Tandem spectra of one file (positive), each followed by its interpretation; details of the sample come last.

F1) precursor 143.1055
79.052	10
81.076	8
83.088	9
84.089	8
85.064	28	C5H9O+ (loss of C3H6O)
97.101	65	C7H13+ (loss of CH2O2)
98.103	10
101.095	4	C6H13O+ (loss of C2H2O)
107.082	10
125.063	7
125.095	100	C8H13O+ (loss of H2O)
126.103	9
143.106	97	precursor
Call: Ion C8H15O2+, likely [M+H]+ of C8H14O2; structure open. This scan alone may not settle the call. Retention time: 202 s.
Possible structures for C8H14O2 [M+H]+ (probability): gamma-Octanolactone, CCCCC1CCC(=O)O1 (8%); 3,6-Octanedione, CCC(=O)CCC(=O)CC (3%); 6-methylheptane-2,5-dione, CC(=O)CCC(=O)C(C)C (3%); 3-methylheptane-2,6-dione, CC(=O)CCC(C)C(C)=O (3%); 2,5-Octanedione, CCCC(=O)CCC(C)=O (3%); other (80%)

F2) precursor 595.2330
151.039	56	C8H7O3+
169.049	58	C8H9O4+
193.086	18	C11H13O3+
227.070	20	C14H11O3+
265.143	56	C15H21O4+
266.141	25
291.094	24	C8H19O11+
295.080	39	C14H15O7+
313.091	100	C14H17O8+
341.197	18	C18H29O6+
352.185	22
443.651	20
593.201	23
593.296	18
Call: Best ion formula, uncertain: C29H39O13+. This scan alone may not settle the call. Retention time: 203 s.
Possible structures for C29H38O13 [M+H]+ (probability): COc1cc(C(=O)OCC2OC(OC3CC4(C)COC(C)(C3)C4(O)C=CC(C)=CC(=O)O)C(O)C(O)C2O)ccc1O (12%); other (88%)

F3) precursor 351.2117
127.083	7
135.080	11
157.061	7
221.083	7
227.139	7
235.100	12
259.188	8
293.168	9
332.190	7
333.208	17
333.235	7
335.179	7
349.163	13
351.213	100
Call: Best ion formula, uncertain: C20H31O5+. This scan alone may not settle the call. Retention time: 204 s.

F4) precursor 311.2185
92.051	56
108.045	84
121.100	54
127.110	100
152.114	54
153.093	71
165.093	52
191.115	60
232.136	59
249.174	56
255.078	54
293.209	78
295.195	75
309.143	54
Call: Best ion formula, uncertain: C18H31O4+. This scan alone may not settle the call. Much of the strong signal is not assigned to this ion. Retention time: 204 s.

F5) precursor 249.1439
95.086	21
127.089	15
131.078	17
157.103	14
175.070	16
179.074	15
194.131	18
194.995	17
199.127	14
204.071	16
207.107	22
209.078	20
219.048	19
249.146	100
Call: Best ion formula, uncertain: C13H22NaO3+. This ion alone may not settle the call. Much of the strong signal is not assigned to this ion. Retention time: 205 s.

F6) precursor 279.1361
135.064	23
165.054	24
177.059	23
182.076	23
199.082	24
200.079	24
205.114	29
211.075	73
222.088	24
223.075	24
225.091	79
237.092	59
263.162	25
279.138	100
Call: Neutral losses: C4H8 to 223.075, C5H8 to 211.075. Retention time: 206 s.

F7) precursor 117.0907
87.045	21	C4H7O2+ (loss of C2H6)
89.055	9
89.072	11
117.091	100	precursor
Call: Ion C6H13O2+, likely [M+H]+ of C6H12O2; structure open. Retention time: 207 s.
Possible structures for C6H12O2 [M+H]+ (probability): Butyl acetate, CCCCOC(C)=O (11%); 2,2-dimethylbutyric acid, CCC(C)(C)C(=O)O (4%); 2-ethyl-2-methyl-1,3-dioxolane, CCC1(C)OCCO1 (3%); other (82%)

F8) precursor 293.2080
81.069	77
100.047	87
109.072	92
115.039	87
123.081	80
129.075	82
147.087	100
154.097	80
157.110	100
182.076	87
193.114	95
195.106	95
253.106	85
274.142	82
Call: Best ion formula, uncertain: C18H29O3+. This scan alone may not settle the call. Much of the strong signal is not assigned to this ion. Retention time: 207 s.

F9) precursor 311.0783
97.067	4
109.030	4
156.013	17	C6H6NO2S+
156.077	23	C6H10N3O2+
157.012	5
157.078	7
167.107	4	C10H15O2+
218.024	10	C6H8N3O4S+ (loss of C6H7N)
245.098	5
275.202	5
304.162	5
309.131	9
309.168	9
311.081	100	precursor
Call: Tentatively Sulfadimethoxine, COc1cc(NS(=O)(=O)c2ccc(N)cc2)nc(OC)n1 (C12H14N4O4S, [M+H]+). Likely class: Benzene and substituted derivatives. Retention time: 208 s.
Possible structures for C12H14N4O4S [M+H]+ (probability): Sulfadimethoxine, COc1cc(NS(=O)(=O)c2ccc(N)cc2)nc(OC)n1 (58%); Sulfadoxine, COc1ncnc(NS(=O)(=O)c2ccc(N)cc2)c1OC (16%); sulphamoprine, COc1cc(OC)nc(NS(=O)(=O)c2ccc(N)cc2)n1 (5%); other (21%)

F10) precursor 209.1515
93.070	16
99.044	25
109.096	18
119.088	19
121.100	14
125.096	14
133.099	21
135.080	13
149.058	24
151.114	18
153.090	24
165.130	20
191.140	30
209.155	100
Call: The ion is C13H21O2+. This scan alone may not settle the call. Retention time: 209 s.

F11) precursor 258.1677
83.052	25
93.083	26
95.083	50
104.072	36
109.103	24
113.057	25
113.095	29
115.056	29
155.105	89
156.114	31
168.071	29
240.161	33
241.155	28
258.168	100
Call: Best ion formula, uncertain: C13H24NO4+. This scan alone may not settle the call. Much of the strong signal is not assigned to this ion. Retention time: 209 s.

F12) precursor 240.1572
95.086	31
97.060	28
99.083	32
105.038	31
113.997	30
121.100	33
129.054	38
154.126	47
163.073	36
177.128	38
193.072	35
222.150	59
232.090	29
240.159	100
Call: Best ion formula, uncertain: C13H22NO3+. Much of the strong signal is not assigned to this ion. Retention time: 209 s.

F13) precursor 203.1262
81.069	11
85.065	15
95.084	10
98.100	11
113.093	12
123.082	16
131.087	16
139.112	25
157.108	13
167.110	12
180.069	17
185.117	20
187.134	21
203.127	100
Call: The ion is C10H19O4+. This scan alone may not settle the call. Retention time: 212 s.

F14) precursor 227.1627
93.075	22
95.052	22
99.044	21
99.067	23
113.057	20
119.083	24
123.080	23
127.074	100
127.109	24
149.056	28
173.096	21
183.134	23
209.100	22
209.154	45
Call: The ion is C13H23O3+. This scan alone may not settle the call. Much of the strong signal is not assigned to this ion. Retention time: 214 s.

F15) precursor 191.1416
95.086	17	C7H11+ (loss of C6H8O)
107.085	18	C8H11+ (loss of C5H8O)
109.101	15	C8H13+ (loss of C5H6O)
113.099	15
119.086	13	C9H11+ (loss of C4H8O)
133.101	100	C10H13+ (loss of C3H6O)
134.110	13
137.098	13	C9H13O+ (loss of C4H6)
155.101	25
163.151	14
173.124	17
174.125	19
175.096	14
191.144	44	precursor
Call: Best ion formula, uncertain: C13H19O+. Retention time: 215 s.
Possible structures for C13H18O [M+H]+ (probability): 4-(2,4,4-trimethylcyclohexa-1,5-dien-1-yl)but-3-en-2-one, CC(=O)C=CC1=C(C)CC(C)(C)C=C1 (9%); 3-(4-Isopropylphenyl)isobutyraldehyde, CC(C=O)Cc1ccc(C(C)C)cc1 (6%); 4-(2,6,6-trimethylcyclohex-2-en-1-ylidene)but-3-en-2-one, CC(=O)C=C=C1C(C)=CCCC1(C)C (4%); 4-(2,3,3-trimethylcyclohexa-1,5-dien-1-yl)but-3-en-2-one, CC(=O)C=CC1=C(C)C(C)(C)CC=C1 (3%); other (78%)

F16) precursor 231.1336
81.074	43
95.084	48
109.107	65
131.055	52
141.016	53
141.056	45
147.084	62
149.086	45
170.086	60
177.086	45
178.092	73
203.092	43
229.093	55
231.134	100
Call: Best ion formula, uncertain: C13H20NaO2+. This ion alone may not settle the call. Much of the strong signal is not assigned to this ion. Retention time: 215 s.

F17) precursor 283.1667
107.049	98	C7H7O+
108.052	11
109.059	9
123.036	9
147.099	10
155.108	7	C9H15O2+
167.107	8	C10H15O2+
173.098	8	C12H13O+
178.089	7
189.128	32	C13H17O+ (loss of C6H6O)
240.240	8
247.158	10
249.187	7
283.169	100	precursor
Call: Best ion formula, uncertain: C19H23O2+. This scan alone may not settle the call. Retention time: 216 s.

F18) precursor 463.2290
107.048	64	C7H7O+
131.050	35	C9H7O+
138.105	22
179.068	30
187.112	17	C13H15O+
283.167	100	C19H23O2+
307.168	48
308.176	30
349.181	39	C23H25O3+
373.174	18
374.189	21
409.196	17
445.206	20
463.234	24	precursor
Call: [M+H]+ of C25H34O8; a weak lead is OCC1OC(OC(CCCCc2ccc(O)cc2)CCc2ccc(O)cc2)C(O)C(O)C1O or something close to it. This scan alone may not settle the call. Retention time: 218 s.
Possible structures for C25H34O8 [M+H]+ (probability): OCC1OC(OC(CCCCc2ccc(O)cc2)CCc2ccc(O)cc2)C(O)C(O)C1O (22%); other (78%)

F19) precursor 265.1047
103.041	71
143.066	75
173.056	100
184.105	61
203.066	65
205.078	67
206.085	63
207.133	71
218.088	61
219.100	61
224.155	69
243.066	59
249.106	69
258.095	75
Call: Best ion formula, uncertain: C14H17O5+. This scan alone may not settle the call. Much of the strong signal is not assigned to this ion. Retention time: 219 s.

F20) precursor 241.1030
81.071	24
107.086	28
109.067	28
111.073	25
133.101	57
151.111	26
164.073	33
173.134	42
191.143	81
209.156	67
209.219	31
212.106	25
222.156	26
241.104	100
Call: Fragments with one fitting formula: 107.086 C8H11+, 81.071 C6H9+. Retention time: 221 s.

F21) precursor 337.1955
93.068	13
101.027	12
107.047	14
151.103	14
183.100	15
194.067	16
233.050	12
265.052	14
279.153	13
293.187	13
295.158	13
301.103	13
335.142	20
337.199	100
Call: Best ion formula, uncertain: C17H30NaO5+. This ion alone may not settle the call. Retention time: 223 s.

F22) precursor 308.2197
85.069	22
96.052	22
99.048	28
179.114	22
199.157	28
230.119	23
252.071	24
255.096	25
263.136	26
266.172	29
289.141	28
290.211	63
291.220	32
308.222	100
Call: Best ion formula, uncertain: C18H30NO3+. This scan alone may not settle the call. Much of the strong signal is not assigned to this ion. Retention time: 223 s.

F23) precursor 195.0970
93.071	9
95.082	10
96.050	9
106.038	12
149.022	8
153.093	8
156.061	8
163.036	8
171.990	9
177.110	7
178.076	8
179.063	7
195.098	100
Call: Best ion formula, uncertain: C9H16NaO3+. This scan alone may not settle the call. Retention time: 224 s.

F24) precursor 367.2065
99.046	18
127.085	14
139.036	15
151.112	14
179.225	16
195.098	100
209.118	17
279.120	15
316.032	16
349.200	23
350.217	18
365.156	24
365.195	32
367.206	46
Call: Fragments with one fitting formula: 99.046 C5H7O2+. Retention time: 224 s.

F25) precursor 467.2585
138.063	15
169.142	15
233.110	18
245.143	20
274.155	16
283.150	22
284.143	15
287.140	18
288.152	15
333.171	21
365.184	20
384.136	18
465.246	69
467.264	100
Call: Not annotated. Retention time: 224 s.

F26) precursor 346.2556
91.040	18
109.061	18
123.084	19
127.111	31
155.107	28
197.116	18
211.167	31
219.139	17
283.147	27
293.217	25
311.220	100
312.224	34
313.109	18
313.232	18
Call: Best ion formula, uncertain: C18H36NO5+. This scan alone may not settle the call. Much of the strong signal is not assigned to this ion. Retention time: 228 s.

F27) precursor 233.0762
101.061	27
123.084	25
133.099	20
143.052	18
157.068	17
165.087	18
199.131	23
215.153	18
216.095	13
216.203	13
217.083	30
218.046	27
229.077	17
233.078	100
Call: Best ion formula, uncertain: C11H14NaO4+. This ion alone may not settle the call. Retention time: 232 s.

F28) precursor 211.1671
95.087	57	C7H11+
97.089	20
99.043	88	C5H7O2+
133.101	57	C10H13+ (loss of C3H10O2)
135.116	100	C10H15+ (loss of C3H8O2)
137.099	20
144.992	24
149.060	40
175.126	19
175.148	97	C13H19+ (loss of 2 H2O)
176.150	49
193.158	70	C13H21O+ (loss of H2O)
194.159	41
211.171	54	precursor
Call: Best ion formula, uncertain: C13H23O2+. Retention time: 233 s.

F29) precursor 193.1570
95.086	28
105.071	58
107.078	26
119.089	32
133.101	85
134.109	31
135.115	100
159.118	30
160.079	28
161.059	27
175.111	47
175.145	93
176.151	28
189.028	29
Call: The ion is C13H21O+. Retention time: 234 s.

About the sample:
Instrument: maXis
Method: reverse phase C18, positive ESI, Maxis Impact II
Run type: blank
Dataset: Lululemon clothes study
Repository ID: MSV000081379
